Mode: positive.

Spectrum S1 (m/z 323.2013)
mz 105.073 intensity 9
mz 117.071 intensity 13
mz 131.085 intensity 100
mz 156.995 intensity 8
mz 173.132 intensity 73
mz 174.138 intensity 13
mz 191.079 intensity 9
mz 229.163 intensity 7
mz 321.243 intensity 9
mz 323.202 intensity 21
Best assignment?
Ion formula probably C22H27O2+. This scan alone may not settle the call. (p = 0.79). Retention time: 7.3 min.

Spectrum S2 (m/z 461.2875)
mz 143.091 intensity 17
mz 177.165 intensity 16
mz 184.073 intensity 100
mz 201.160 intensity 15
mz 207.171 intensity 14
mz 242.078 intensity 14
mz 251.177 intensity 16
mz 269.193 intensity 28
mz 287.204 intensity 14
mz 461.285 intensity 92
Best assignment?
No confident match or formula. Retention time: 7.2 min.

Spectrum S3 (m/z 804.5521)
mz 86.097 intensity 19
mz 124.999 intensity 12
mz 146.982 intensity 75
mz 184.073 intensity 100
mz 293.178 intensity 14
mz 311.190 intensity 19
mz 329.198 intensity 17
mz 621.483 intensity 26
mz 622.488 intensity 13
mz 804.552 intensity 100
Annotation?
Probably PC 38:7, C46H78NO8P, as [M+H]+. (p = 0.89). Retention time: 9.8 min.

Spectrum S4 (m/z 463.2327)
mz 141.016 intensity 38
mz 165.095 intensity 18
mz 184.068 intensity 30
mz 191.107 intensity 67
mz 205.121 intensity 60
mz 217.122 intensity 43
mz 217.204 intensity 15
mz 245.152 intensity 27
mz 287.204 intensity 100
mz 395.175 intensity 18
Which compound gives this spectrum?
Composition C25H35O8+; not identified further. This scan alone may not settle the call. Retention time: 6.9 min.

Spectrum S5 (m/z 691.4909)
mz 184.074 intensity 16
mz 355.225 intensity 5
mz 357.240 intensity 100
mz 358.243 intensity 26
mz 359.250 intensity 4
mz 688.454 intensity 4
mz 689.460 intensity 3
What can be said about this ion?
Ion formula probably C42H68NaO6+. (p = 0.59). Retention time: 9.5 min.

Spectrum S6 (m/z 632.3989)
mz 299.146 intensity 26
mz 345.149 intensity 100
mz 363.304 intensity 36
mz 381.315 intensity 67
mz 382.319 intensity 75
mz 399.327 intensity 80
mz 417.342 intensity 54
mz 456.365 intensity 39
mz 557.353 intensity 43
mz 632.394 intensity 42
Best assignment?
Precursor loses C6H8O6 to 456.365. Retention time: 5.7 min.

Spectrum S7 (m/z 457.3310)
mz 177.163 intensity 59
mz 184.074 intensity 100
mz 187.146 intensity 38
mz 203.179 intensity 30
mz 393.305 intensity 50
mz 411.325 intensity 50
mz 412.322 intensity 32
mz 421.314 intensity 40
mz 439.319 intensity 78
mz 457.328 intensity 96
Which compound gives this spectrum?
Precursor loses H2O to 439.319, CH2O2 to 411.325. Retention time: 7.9 min.

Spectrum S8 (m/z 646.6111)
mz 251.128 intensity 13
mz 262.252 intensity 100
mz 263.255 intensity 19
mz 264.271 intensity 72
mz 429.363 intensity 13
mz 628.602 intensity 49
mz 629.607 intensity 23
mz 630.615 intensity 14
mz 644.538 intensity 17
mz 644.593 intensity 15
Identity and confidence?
Ion formula probably C42H80NO3+. Retention time: 14.4 min.

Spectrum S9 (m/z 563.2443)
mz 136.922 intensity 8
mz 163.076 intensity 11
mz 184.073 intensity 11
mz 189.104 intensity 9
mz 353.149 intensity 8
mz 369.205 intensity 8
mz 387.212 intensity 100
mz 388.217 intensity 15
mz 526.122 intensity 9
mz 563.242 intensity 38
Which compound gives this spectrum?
Ion formula probably C27H40NaO11+. This scan alone may not settle the call. (p = 0.85). Retention time: 5.6 min.

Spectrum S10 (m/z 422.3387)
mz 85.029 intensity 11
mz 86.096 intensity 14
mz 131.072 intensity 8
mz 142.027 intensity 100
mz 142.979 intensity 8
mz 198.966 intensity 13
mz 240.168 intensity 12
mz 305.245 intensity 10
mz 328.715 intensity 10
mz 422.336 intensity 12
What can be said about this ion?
Low-mass fragments fit 86.096 C5H12N+, 85.029 C4H5O2+. Retention time: 9.0 min.

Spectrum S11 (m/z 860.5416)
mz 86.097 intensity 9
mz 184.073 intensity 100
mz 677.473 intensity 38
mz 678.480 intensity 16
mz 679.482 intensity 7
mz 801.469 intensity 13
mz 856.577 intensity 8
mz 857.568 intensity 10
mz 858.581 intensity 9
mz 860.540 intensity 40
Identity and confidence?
Ion formula probably C46H80NNaO10P+. Another ion of the same compound would help confirm this. (p = 0.55). Retention time: 10.2 min.

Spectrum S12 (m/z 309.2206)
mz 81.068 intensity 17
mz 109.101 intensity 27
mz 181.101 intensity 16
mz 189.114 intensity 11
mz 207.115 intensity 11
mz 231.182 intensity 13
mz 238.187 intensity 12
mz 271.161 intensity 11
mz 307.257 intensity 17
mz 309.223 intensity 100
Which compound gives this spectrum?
Low-mass fragments fit 109.101 C8H13+. Retention time: 9.3 min.

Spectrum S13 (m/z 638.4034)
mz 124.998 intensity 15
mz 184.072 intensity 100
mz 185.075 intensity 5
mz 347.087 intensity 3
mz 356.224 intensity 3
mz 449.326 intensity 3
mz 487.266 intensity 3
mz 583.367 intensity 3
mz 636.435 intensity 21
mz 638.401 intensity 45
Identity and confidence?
Tentatively the lipid PC 23:1;O2 (C31H60NO10P, [M+H]+). This scan alone may not settle the call. (p = 0.79). Retention time: 8.9 min.

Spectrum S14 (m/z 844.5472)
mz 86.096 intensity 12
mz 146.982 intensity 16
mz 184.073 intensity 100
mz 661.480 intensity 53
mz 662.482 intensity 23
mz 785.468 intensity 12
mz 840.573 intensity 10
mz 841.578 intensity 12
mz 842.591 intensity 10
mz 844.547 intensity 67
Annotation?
Ion formula probably C46H80NNaO9P+. Another ion of the same compound would help confirm this. (p = 0.88). Retention time: 11.4 min.

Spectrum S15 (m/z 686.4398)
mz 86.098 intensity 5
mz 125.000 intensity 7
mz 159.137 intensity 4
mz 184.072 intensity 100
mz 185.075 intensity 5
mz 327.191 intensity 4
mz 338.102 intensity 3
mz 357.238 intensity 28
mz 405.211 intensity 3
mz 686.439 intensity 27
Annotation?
Ion formula probably C36H65NO9P+. This scan alone may not settle the call. (p = 0.72). Retention time: 9.4 min.

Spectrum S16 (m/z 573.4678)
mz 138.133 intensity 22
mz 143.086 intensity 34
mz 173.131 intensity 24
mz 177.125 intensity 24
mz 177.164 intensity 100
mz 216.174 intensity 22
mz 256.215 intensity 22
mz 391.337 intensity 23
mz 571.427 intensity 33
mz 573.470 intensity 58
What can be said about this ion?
Unknown. Retention time: 13.9 min.

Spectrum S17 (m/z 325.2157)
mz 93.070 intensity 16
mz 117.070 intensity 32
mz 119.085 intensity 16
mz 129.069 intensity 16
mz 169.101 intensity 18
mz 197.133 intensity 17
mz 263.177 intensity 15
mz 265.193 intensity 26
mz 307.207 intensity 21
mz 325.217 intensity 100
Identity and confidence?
Composition C22H29O2+; not identified further. Retention time: 8.2 min.

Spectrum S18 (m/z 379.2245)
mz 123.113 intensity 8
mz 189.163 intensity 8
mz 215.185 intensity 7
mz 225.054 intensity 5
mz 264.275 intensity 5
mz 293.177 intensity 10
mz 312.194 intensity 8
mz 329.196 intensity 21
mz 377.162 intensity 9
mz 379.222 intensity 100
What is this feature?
Not annotated. Retention time: 9.7 min.

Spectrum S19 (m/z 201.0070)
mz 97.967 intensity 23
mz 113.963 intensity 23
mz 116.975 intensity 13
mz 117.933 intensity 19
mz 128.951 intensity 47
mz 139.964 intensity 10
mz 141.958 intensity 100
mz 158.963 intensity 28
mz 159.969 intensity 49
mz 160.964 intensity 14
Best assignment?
Reads as inorganic or metal-containing ion. (p = 0.80). Retention time: 15.0 min.

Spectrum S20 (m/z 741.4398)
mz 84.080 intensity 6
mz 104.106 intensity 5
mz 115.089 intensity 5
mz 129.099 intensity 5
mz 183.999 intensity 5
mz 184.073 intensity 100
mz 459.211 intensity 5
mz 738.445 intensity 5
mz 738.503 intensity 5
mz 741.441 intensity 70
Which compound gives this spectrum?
Low-mass fragments fit 104.106 C5H14NO+, 84.080 C5H10N+. Retention time: 8.8 min.

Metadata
Organism: Homo sapiens
MS platform: maXis 4G
Preparation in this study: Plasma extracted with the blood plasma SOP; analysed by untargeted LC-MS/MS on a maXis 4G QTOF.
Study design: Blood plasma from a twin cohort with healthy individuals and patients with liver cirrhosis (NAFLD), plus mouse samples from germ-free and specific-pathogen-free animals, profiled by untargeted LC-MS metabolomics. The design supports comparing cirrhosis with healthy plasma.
Clinical group: healthy
Material: blood plasma
Project: Nobel twin study blood plasma
Repository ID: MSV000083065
